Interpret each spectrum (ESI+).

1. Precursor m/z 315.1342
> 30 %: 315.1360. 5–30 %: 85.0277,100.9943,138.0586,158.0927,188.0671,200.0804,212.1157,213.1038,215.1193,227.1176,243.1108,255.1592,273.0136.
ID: Ion formula probably C17H19N2O4+. RT 5.2 min.

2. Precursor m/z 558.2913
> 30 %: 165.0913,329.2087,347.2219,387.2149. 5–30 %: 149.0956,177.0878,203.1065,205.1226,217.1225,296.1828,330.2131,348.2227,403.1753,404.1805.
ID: C27H44NO11+; most likely C27H40O11 as [M+NH4]+. No structure assigned. RT 5.6 min.
Peak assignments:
149.0956 = C10H13O+
165.0913 = C10H13O2+
203.1065 = C13H15O2+
205.1226 = C13H17O2+
217.1225 = C14H17O2+
347.2219 = C21H31O4+

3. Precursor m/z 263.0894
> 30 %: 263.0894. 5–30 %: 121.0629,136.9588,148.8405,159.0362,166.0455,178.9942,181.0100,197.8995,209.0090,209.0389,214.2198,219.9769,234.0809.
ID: Ion formula probably C12H16NaO5+. A better scan would help confirm this. RT 5.2 min.

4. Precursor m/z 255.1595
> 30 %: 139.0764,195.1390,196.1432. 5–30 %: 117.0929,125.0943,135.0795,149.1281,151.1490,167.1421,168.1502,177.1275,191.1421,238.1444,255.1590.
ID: Ion formula probably C14H23O4+. RT 5.6 min.

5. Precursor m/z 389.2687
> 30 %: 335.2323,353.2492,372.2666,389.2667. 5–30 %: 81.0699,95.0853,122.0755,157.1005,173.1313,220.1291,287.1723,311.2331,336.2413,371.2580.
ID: Composition C24H37O4+; not identified further. RT 5.5 min.

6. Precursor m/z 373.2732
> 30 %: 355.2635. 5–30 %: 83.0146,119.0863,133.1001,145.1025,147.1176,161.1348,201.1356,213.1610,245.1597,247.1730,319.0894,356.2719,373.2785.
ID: Ion formula probably C24H37O3+. RT 5.4 min.
Peak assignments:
119.0863 = C9H11+
147.1176 = C11H15+
355.2635 = C24H35O2+ loss of H2O
356.2719 = C24H36O2+•

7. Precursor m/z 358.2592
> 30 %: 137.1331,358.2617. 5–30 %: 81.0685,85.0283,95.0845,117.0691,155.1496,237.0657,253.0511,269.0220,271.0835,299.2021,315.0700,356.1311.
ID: By mass alone: 137.1331 C10H17+, 85.0283 C4H5O2+. RT 5.1 min.

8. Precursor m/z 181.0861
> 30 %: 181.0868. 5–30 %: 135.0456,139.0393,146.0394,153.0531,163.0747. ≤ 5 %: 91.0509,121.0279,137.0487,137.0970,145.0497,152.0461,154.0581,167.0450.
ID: C10H13O3+; most likely C10H12O3 as [M+H]+. No structure assigned. RT 5.2 min.

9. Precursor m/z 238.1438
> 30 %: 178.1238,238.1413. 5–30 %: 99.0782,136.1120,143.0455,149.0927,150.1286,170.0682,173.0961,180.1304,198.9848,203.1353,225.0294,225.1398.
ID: By mass alone: 136.1120 C9H14N+. RT 5.4 min.

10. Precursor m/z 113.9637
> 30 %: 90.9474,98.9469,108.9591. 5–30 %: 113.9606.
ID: Likely inorganic or metal-containing ion. A better scan would help confirm this. RT 4.8 min.

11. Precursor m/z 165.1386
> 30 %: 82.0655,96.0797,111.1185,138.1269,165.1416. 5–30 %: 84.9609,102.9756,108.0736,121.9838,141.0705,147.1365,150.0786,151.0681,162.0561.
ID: Composition C10H17N2+; not identified further. A better scan would help confirm this. RT 5.2 min.

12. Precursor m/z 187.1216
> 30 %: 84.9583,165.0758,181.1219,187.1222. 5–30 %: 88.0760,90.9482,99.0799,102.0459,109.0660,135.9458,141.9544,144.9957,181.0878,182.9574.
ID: Unassigned. RT 5.2 min.

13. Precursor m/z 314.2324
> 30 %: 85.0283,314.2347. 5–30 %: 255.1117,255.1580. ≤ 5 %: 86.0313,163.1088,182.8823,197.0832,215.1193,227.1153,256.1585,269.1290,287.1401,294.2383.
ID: Mass differences fit C3H9N to 255.1580. By mass alone: 85.0283 C4H5O2+. RT 5.0 min.

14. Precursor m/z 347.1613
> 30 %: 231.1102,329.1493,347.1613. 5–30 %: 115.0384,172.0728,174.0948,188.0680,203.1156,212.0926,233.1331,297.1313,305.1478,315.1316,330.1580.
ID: Ion formula probably C18H23N2O5+. A better scan would help confirm this. RT 4.8 min.

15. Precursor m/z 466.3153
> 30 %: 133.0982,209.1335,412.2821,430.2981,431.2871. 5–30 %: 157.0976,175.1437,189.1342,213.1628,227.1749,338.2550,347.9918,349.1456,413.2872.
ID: Composition C26H44NO6+; not identified further. A better scan would help confirm this. Much of the strong signal is not assigned to this ion. RT 4.8 min.

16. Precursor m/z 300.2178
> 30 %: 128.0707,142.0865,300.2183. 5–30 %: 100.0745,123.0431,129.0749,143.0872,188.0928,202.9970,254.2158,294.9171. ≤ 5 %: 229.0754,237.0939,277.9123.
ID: Composition C16H30NO4+; not identified further. A better scan would help confirm this. RT 4.9 min.
Peak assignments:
128.0707 = C6H10NO2+
142.0865 = C7H12NO2+
188.0928 = C8H14NO4+
300.2183 = C16H30NO4+ (precursor)

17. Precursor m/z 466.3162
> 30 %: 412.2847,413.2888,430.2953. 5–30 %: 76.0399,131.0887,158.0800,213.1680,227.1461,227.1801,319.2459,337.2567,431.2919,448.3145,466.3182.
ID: [M+H]+ of C26H43NO6; a weak lead is glycocholic acid, CC(CCC(=O)NCC(=O)O)C1CCC2C3C(O)CC4CC(O)CCC4(C)C3CC(O)C12C or something close to it. Likely class: Steroids and steroid derivatives. A better scan would help confirm this. RT 5.4 min.
Peak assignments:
76.0399 = C2H6NO2+
227.1801 = C17H23+
412.2847 = C26H38NO3+ loss of 3 H2O
430.2953 = C26H40NO4+ loss of 2 H2O
466.3182 = C26H44NO6+ (precursor)

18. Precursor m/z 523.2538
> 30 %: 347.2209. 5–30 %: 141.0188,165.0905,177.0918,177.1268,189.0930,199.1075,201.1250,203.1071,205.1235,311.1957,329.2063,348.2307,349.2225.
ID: Ion formula probably C27H39O10+. RT 5.6 min.
Peak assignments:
141.0188 = C6H5O4+
165.0905 = C10H13O2+
177.0918 = C11H13O2+
177.1268 = C12H17O+
203.1071 = C13H15O2+
347.2209 = C21H31O4+
348.2307 = C21H32O4+•

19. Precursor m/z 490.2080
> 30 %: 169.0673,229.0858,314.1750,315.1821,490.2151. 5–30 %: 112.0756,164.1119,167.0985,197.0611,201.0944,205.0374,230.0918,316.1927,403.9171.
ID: C25H32NO9+; most likely C25H31NO9 as [M+H]+. No structure assigned. Likely class: Organooxygen compounds. A better scan would help confirm this. RT 4.8 min.
Ranked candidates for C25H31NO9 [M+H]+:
COc1cc(C=CC=CC=CC(=O)N2CCCCC2)ccc1OC1OC(C(=O)O)C(O)C(O)C1O (in silico): 10%
not listed: 90%
Peak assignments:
112.0756 = C6H10NO+
205.0374 = C10H7NO4+•
229.0858 = C14H13O3+
314.1750 = C19H24NO3+
315.1821 = C19H25NO3+•

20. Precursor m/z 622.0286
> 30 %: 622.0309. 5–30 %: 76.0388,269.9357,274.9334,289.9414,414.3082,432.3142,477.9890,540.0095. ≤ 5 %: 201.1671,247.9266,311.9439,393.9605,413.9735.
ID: By mass alone: 76.0388 C2H6NO2+. RT 5.5 min.

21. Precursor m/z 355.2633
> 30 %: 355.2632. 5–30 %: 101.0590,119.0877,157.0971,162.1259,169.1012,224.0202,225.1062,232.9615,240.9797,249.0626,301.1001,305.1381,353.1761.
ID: Ion formula probably C24H35O2+. Much of the strong signal is not assigned to this ion. RT 5.2 min.

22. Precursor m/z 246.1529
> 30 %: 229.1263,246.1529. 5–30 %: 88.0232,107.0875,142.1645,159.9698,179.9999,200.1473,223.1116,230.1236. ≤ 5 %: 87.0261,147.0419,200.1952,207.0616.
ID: Ion formula probably C12H24NO2S+. A better scan would help confirm this. RT 5.1 min.

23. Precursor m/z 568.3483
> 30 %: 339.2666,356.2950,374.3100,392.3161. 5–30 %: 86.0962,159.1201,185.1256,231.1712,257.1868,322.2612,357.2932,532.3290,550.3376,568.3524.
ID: Ion formula probably C30H50NO9+. RT 5.5 min.
Peak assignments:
86.0962 = C5H12N+
356.2950 = C24H38NO+
392.3161 = C24H42NO3+
532.3290 = C30H46NO7+ loss of 2 H2O
550.3376 = C30H48NO8+ loss of H2O
568.3524 = C30H50NO9+ (precursor)

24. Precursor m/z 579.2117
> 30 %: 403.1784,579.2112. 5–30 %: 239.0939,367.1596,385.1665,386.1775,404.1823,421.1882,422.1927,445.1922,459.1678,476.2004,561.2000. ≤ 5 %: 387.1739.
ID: Tentative formulas, best first: C26H35N4O9S+ (93% of fragment height). Mass differences fit C6H8O6 to 403.1784. RT 5.6 min.

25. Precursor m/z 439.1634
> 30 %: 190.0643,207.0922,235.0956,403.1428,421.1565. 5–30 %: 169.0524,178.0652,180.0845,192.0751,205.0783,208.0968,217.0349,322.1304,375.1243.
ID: C22H24ClN6O2+; most likely C22H23ClN6O2 as [M+H]+. No structure assigned. Likely class: Azoles. RT 4.8 min.
Ranked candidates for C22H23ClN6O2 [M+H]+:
CC(O)CCc1nc(Cl)c(CO)n1Cc1ccc(-c2ccccc2-c2nn[nH]n2)cc1: 19%
CCCC(O)c1nc(Cl)c(CO)n1Cc1ccc(-c2ccccc2-c2nn[nH]n2)cc1: 15%
not listed: 66%
Peak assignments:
169.0524 = C8H10ClN2+
178.0652 = C13H8N+
192.0751 = C7H8N6O+•
205.0783 = C13H14Cl+
207.0922 = C14H11N2+
235.0956 = C8H16ClN4O2+
322.1304 = C17H16N5O2+
375.1243 = C21H18ClN5+•
403.1428 = C22H20ClN6+ loss of 2 H2O

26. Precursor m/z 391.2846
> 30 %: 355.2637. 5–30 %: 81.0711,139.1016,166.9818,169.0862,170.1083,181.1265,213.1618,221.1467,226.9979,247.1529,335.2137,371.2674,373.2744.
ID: C24H39O4+; most likely C24H38O4 as [M+H]+. No structure assigned. Much of the strong signal is not assigned to this ion. RT 5.4 min.

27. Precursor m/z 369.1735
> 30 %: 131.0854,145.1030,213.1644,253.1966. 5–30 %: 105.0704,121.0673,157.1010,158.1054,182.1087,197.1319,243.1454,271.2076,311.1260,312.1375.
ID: C19H29O5S+; most likely C19H28O5S as [M+H]+. No structure assigned. RT 5.1 min.

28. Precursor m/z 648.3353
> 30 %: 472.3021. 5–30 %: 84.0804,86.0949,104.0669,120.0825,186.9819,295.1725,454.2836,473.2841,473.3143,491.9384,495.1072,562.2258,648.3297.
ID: C32H51NNaO11+; most likely C32H51NO11 as [M+Na]+. No structure assigned. A better scan would help confirm this. RT 5.5 min.
Ranked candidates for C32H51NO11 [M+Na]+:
CC(CCC(=O)NCC(=O)O)C1CCC2C3CCC4CC(OC5OC(C(=O)O)C(O)C(O)C5O)CCC4(C)C3CC(O)C12C (in silico): 8%
Glycochenodeoxycholic acid 3-glucuronide, CC(CCC(=O)NCC(=O)O)C1CCC2C3C(O)CC4CC(OC5OC(C(=O)O)C(O)C(O)C5O)CCC4(C)C3CCC12C: 4%
not listed: 88%
Peak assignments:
84.0804 = C5H10N+
472.3021 = C26H43NNaO5+
473.3143 = C28H43NO5+•
562.2258 = C26H37NNaO11+ loss of C6H14
648.3297 = C32H51NNaO11+ (precursor)

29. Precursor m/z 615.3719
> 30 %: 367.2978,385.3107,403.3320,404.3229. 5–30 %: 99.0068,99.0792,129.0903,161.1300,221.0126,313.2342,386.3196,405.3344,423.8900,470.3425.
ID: Ion formula probably C32H55O11+. A better scan would help confirm this. RT 5.3 min.

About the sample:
Source: Homo sapiens
MS platform: maXis 4G
Preparation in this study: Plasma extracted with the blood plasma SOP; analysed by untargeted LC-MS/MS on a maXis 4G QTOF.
Run details: clinical group: healthy; material: blood plasma
Study: Nobel twin study blood plasma
Keywords: blood, serum, twins, NAFLD, Cirrhosis
